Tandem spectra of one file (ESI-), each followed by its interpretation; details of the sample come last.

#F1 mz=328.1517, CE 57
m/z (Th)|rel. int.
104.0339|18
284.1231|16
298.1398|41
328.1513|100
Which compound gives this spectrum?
C14H22N3O6-; most likely C14H23N3O6 as [M-H]-. No structure assigned. This scan alone may not settle the call. Estimated probability 0.70. Retention 141 s.
Peak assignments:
- 328.1513 C14H22N3O6- (precursor)
- 298.1398 C13H20N3O5-
- 284.1231 C12H18N3O5-
- 104.0339 C3H6NO3-

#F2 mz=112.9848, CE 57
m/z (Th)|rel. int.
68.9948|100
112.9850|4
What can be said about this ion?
[M-H]- of C2HF3O2; best candidate, uncertain: Trifluoroacetic acid, O=C(O)C(F)(F)F. Estimated probability 0.60. Retention 142 s.
Peak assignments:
- 112.9850 C2F3O2- (precursor)
- 68.9948 CF3-
Chance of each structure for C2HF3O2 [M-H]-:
- 0.60 Trifluoroacetic acid, O=C(O)C(F)(F)F
- 0.40 none of these

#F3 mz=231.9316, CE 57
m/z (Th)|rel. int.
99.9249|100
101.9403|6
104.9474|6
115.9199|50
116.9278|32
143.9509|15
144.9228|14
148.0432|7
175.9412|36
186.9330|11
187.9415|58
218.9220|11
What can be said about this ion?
Likely inorganic or metal-containing ion. Estimated probability 0.80. Retention 146 s.

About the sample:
MS platform: Thermo Q Exactive HF hybrid Orbitrap
Medium: Brain Heart Infusion
Material: bacterial growth medium
Run type: medium control
Treatment: Buspironehydrochloride
Dose: 20 µM
Study: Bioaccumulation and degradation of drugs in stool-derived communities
